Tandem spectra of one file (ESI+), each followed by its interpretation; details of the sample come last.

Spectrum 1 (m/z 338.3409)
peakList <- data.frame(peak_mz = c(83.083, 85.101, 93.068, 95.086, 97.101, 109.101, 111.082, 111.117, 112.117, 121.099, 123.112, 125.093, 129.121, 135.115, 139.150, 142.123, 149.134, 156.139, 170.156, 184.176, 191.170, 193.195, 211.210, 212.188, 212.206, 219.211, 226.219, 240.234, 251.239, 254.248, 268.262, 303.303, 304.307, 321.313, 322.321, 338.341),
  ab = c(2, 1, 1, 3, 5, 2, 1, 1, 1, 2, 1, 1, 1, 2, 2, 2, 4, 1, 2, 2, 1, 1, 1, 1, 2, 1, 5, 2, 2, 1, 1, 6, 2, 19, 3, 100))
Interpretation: Probably FA 22:1 amide, C22H43NO, as [M+H]+. Confidence 0.75. RT = 11.4 min.
Peak assignments: 85.101 C6H13+ | 95.086 C7H11+ | 97.101 C7H13+ | 109.101 C8H13+ | 111.117 C8H15+ | 121.099 C9H13+ | 142.123 C8H16NO+ | 156.139 C9H18NO+ | 193.195 C14H25+ | 254.248 C16H32NO+ | 268.262 C17H34NO+ | 303.303 C22H39+ | 321.313 C22H41O+ | 338.341 C22H44NO+ precursor

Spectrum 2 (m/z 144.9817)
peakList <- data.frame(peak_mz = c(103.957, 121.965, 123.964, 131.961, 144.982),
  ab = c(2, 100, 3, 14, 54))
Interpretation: Likely inorganic or metal-containing ion. Confidence 0.80. RT = 11.5 min

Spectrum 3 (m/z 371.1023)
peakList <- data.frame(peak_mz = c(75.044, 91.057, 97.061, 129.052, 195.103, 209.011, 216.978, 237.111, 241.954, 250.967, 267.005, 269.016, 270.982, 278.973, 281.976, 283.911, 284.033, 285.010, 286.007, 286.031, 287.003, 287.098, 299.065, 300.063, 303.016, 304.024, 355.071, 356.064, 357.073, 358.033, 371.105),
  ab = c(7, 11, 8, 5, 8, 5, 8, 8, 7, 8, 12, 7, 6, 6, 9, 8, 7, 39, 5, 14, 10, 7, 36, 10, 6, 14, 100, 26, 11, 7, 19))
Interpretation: Likely siloxane background ion. Confidence 0.95. RT = 11.6 min

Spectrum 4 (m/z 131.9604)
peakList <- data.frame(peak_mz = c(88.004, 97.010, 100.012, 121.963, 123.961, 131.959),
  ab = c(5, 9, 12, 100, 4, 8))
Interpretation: Likely inorganic or metal-containing ion. Confidence 0.80. RT = 11.9 min

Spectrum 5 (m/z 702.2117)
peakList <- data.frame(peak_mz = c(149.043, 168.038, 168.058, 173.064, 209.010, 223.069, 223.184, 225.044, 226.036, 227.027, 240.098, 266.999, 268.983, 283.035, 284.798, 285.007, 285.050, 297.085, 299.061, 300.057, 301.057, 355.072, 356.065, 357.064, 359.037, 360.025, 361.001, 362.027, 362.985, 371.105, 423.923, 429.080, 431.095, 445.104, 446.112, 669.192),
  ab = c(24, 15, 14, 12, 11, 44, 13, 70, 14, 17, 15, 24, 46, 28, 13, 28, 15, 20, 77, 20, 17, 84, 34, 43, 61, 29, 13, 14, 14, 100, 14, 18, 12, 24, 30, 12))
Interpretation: Likely siloxane background ion. A better scan would help confirm this. Confidence 0.93. RT = 12.1 min

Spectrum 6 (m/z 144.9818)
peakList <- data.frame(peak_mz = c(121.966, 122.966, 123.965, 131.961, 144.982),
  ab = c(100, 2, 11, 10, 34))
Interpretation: Likely inorganic or metal-containing ion. Confidence 0.80. RT = 12.3 min

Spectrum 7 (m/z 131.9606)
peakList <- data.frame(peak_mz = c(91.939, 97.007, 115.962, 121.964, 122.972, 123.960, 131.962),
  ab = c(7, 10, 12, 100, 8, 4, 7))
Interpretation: Likely inorganic or metal-containing ion. Confidence 0.80. RT = 12.6 min

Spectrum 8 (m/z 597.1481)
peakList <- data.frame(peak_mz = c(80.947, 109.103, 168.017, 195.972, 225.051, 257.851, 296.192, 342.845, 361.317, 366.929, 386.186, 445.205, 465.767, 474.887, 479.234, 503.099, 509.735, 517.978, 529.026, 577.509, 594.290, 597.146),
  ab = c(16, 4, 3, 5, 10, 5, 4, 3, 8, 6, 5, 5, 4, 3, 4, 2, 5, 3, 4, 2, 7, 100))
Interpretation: Likely siloxane background ion. A better scan would help confirm this. Confidence 0.93. RT = 12.6 min

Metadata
Sample origin: Citrus medica
Instrument: maXis 4G
Preparation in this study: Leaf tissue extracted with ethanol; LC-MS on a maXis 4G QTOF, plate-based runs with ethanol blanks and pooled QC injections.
Extract: ethanol
Strain: Citron
Material: leaf
Study: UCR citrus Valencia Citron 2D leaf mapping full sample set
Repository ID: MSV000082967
